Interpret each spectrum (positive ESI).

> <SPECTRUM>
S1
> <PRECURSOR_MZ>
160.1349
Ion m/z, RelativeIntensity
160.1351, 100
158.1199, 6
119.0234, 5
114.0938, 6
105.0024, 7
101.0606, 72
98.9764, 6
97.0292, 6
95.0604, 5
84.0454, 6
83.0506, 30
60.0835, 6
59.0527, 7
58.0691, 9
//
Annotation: Composition C8H18NO2+; not identified further. A better scan would help confirm this. tR 0.3 min.
Annotated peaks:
- 83.0506 C5H7O+
- 84.0454 C4H6NO+
- 101.0606 C5H9O2+
- 160.1351 C8H18NO2+ (precursor)

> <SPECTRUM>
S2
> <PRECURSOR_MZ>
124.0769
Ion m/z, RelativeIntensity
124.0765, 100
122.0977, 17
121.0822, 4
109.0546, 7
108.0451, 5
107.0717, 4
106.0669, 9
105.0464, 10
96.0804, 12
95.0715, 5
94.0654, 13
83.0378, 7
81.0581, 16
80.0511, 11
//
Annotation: C7H10NO+; most likely C7H9NO as [M+H]+. No structure assigned. tR 0.3 min.
Annotated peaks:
- 80.0511 C5H6N+
- 94.0654 C6H8N+
- 96.0804 C6H10N+
- 106.0669 C7H8N+
- 108.0451 C6H6NO+
- 124.0765 C7H10NO+ (precursor)

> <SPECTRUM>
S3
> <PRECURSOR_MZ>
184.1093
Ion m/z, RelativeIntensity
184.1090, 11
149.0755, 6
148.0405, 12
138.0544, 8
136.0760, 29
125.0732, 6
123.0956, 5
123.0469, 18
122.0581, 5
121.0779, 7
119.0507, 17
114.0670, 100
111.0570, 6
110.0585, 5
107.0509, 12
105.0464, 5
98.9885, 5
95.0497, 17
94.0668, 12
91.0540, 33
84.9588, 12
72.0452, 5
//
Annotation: C8H14N3O2+; most likely C8H13N3O2 as [M+H]+. No structure assigned. tR 0.3 min.
Annotated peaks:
- 72.0452 C3H6NO+
- 91.0540 C7H7+
- 94.0668 C6H8N+
- 95.0497 C6H7O+
- 105.0464 C6H5N2+
- 107.0509 C7H7O+
- 110.0585 C6H8NO+
- 111.0570 C5H7N2O+
- 114.0670 C4H8N3O+
- 121.0779 C7H9N2+
- 138.0544 C7H8NO2+
- 184.1090 C8H14N3O2+ (precursor)

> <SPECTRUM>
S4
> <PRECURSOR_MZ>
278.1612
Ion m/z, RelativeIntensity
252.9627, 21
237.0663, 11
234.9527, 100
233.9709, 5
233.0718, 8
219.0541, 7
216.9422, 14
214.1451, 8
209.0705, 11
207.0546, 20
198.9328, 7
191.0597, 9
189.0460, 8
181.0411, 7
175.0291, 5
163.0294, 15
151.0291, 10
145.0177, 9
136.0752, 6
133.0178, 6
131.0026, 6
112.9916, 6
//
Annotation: Tentative composition C12H24NO6+. A better scan would help confirm this. Much of the strong signal is not assigned to this ion. tR 0.6 min.

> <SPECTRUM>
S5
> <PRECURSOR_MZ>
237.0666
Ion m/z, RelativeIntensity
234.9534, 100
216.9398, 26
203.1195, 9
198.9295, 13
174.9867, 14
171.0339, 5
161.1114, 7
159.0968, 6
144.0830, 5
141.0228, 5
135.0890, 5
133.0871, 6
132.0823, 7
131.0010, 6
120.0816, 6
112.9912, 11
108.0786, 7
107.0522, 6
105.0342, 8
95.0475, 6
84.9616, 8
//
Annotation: Reads as inorganic or metal-containing ion. tR 0.6 min.

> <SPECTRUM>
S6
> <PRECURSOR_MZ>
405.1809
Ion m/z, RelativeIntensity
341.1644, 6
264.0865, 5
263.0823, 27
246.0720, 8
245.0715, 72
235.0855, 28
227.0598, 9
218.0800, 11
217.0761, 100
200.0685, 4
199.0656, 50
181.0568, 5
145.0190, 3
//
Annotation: Tentative formulas, best first: C16H29N4O6S+ (100% of fragment height). tR 1.0 min.

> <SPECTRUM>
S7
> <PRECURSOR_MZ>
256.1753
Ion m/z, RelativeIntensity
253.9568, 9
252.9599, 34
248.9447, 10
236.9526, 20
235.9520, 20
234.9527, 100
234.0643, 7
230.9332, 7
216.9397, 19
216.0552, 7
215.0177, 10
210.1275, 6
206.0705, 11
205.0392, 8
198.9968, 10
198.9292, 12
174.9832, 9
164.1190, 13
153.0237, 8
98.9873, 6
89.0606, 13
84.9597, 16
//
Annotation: Tentative composition C10H26NO6+. A better scan would help confirm this. Much of the strong signal is not assigned to this ion. tR 1.1 min.

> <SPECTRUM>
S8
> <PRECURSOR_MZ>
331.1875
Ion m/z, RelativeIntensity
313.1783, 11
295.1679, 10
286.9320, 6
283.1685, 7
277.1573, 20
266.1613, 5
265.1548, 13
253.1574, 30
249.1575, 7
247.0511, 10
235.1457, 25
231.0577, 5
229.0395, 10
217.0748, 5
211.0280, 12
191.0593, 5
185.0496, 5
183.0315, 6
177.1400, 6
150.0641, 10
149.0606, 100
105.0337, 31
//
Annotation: Losses from the precursor: H2O to 313.1783, 2 H2O to 295.1679, 3 H2O to 277.1573. Tentative formulas, best first: C15H27N2O6+ (73% of fragment height). tR 1.1 min.

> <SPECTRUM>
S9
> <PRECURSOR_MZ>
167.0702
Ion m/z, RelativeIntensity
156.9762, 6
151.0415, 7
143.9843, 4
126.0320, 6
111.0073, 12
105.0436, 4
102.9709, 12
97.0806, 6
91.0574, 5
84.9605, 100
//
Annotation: Tentative composition C9H11O3+. A better scan would help confirm this. Much of the strong signal is not assigned to this ion. tR 1.9 min.

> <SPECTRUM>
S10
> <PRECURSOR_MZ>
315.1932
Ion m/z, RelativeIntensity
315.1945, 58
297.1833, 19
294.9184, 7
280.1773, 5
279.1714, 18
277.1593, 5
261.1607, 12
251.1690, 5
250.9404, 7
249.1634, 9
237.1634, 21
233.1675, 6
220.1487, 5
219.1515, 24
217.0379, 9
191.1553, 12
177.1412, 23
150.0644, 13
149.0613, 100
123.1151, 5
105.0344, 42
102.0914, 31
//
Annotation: Losses from the precursor: H2O to 297.1833, 2 H2O to 279.1714, 3 H2O to 261.1607. tR 2.0 min.

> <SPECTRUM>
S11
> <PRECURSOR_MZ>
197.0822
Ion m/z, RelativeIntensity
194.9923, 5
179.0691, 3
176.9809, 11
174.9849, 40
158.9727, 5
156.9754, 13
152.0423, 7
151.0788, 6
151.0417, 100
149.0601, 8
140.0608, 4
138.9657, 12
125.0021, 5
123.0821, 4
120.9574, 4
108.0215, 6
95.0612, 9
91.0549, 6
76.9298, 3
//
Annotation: Tentative composition C10H13O4+. Much of the strong signal is not assigned to this ion. tR 2.3 min.

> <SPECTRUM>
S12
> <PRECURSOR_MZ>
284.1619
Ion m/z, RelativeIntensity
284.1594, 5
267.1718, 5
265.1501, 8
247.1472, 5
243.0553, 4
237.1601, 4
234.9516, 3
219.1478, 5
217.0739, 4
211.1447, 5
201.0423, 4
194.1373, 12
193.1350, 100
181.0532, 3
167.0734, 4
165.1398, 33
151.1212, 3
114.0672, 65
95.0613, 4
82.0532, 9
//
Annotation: Tentative composition C13H22N3O4+. Another ion of the same compound would help confirm this. tR 2.4 min.
Annotated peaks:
- 114.0672 C4H8N3O+
- 165.1398 C10H17N2+
- 193.1350 C11H17N2O+
- 211.1447 C11H19N2O2+
- 284.1594 C13H22N3O4+ (precursor)

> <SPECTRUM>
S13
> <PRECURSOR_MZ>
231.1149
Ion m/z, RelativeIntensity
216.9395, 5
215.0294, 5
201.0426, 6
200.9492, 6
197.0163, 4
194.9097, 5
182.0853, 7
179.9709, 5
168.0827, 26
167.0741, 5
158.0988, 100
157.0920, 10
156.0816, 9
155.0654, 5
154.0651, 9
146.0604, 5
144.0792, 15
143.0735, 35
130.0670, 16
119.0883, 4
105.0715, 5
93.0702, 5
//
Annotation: Composition C13H15N2O2+; not identified further. Much of the strong signal is not assigned to this ion. tR 2.4 min.

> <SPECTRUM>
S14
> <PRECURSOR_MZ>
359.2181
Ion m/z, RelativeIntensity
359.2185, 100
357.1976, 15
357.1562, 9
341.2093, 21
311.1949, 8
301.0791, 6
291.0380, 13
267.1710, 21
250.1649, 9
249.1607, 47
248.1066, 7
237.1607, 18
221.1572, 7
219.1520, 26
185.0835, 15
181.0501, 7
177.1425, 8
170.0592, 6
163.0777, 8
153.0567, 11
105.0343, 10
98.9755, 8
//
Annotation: Tentative composition C17H31N2O6+. Another ion of the same compound would help confirm this. tR 2.5 min.
Annotated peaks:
- 105.0343 C7H5O+
- 170.0592 C11H8NO+
- 181.0501 C9H9O4+
- 237.1607 C13H21N2O2+
- 249.1607 C14H21N2O2+
- 267.1710 C14H23N2O3+
- 311.1949 C16H27N2O4+
- 341.2093 C17H29N2O5+
- 359.2185 C17H31N2O6+ (precursor)

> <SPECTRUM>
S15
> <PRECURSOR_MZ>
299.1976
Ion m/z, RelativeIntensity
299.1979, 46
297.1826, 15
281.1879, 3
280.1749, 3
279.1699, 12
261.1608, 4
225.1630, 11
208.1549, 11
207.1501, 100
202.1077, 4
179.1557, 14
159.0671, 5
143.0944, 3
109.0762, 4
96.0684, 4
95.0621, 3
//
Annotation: Tentative composition C15H27N2O4+. tR 2.8 min.
Annotated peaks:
- 109.0762 C6H9N2+
- 159.0671 C7H11O4+
- 179.1557 C11H19N2+
- 207.1501 C12H19N2O+
- 299.1979 C15H27N2O4+ (precursor)

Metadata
Source: Homo sapiens
Mass spectrometer: impact
Material: Urine
Method: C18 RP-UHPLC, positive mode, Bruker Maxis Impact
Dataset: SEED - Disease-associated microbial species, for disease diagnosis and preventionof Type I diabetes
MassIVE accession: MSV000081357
